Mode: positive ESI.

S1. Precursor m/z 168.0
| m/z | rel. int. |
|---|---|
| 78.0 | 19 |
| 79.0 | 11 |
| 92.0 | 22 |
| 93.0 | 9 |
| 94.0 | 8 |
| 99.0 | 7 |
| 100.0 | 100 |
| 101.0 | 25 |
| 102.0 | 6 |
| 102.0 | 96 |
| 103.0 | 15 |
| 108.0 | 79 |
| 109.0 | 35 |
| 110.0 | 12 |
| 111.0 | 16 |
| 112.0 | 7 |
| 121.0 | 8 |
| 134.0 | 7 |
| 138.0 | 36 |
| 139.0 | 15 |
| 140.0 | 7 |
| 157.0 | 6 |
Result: Reads as magnesium adduct ion (MgC5H8N2OS+). It comes off at 0.9 min.

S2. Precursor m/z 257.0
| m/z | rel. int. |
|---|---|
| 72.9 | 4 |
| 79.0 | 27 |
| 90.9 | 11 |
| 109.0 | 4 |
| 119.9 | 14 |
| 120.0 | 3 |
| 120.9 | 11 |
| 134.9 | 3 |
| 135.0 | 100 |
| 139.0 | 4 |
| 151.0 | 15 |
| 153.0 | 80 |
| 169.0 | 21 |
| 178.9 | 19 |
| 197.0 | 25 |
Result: Likely inorganic or metal-containing ion. It comes off at 1.1 min.

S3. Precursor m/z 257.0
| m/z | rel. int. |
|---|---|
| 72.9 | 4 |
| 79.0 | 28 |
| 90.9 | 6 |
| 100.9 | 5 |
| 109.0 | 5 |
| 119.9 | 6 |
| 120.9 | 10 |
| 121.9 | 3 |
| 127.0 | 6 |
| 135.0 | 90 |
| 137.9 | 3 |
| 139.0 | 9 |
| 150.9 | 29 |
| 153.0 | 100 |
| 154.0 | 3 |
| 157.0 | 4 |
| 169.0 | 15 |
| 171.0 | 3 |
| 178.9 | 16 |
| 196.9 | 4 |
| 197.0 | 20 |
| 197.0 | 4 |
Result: Likely inorganic or metal-containing ion. It comes off at 1.9 min.

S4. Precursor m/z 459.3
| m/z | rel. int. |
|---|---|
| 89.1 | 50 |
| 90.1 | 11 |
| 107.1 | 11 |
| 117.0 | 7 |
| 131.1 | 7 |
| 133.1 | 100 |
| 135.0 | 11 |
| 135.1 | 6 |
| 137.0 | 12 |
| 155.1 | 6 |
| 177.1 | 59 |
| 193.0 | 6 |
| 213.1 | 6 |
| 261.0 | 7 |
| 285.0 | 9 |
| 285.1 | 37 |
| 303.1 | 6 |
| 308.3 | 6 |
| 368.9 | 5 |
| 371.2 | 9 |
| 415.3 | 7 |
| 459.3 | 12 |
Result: [M+H]+ of C20H42O11, probably decaethylene glycol, OCCOCCOCCOCCOCCOCCOCCOCCOCCOCCO. Likely class: Organooxygen compounds. It comes off at 2.2 min.
Chance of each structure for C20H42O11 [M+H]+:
- decaethylene glycol, OCCOCCOCCOCCOCCOCCOCCOCCOCCOCCO, p=0.79
- none of these, p=0.21

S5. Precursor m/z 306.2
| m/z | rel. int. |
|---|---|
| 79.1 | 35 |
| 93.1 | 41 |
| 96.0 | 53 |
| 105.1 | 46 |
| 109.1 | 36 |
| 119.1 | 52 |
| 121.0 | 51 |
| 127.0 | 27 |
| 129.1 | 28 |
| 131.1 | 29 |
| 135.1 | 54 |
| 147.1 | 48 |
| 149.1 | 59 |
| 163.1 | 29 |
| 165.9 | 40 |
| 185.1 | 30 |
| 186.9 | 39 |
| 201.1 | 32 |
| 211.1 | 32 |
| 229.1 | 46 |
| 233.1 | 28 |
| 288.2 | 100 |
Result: Tentative composition C17H24NO4+. It comes off at 2.4 min.

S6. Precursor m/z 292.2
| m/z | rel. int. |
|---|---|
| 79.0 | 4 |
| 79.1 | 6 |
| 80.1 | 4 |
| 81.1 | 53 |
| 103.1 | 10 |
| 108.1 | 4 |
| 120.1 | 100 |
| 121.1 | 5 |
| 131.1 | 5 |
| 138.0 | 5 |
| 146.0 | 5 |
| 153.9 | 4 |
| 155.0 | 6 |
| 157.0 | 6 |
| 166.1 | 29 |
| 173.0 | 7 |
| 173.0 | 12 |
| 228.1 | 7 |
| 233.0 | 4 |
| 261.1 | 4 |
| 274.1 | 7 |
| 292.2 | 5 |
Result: Likely formula C16H21NO4 ([M+H]+, ion C16H22NO4+). Likely class: Carboxylic acids and derivatives. It comes off at 2.4 min.

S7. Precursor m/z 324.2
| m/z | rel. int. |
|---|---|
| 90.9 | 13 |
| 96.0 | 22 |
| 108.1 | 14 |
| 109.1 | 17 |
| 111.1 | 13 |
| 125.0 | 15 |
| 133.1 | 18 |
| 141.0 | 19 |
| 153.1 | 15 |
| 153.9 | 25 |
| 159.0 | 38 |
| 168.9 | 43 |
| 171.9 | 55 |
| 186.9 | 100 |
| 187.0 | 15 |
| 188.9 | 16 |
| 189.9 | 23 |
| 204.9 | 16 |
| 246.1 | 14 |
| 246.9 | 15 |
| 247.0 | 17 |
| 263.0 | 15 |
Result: Tentative composition C17H26NO5+. This ion alone may not settle the call. It comes off at 2.4 min.

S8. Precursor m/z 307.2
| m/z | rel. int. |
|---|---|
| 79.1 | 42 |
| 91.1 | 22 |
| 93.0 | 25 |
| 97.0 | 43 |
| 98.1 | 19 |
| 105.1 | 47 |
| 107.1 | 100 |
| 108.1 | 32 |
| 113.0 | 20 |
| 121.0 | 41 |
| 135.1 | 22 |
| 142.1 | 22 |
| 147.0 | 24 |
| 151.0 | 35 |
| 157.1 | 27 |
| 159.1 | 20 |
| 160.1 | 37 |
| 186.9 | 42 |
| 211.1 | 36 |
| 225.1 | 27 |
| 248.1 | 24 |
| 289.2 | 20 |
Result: Tentative composition C17H23O5+. It comes off at 2.5 min.

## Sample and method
Mass spectrometer: Maxis II HD Bruker q-TOF
Run type: standard
Study: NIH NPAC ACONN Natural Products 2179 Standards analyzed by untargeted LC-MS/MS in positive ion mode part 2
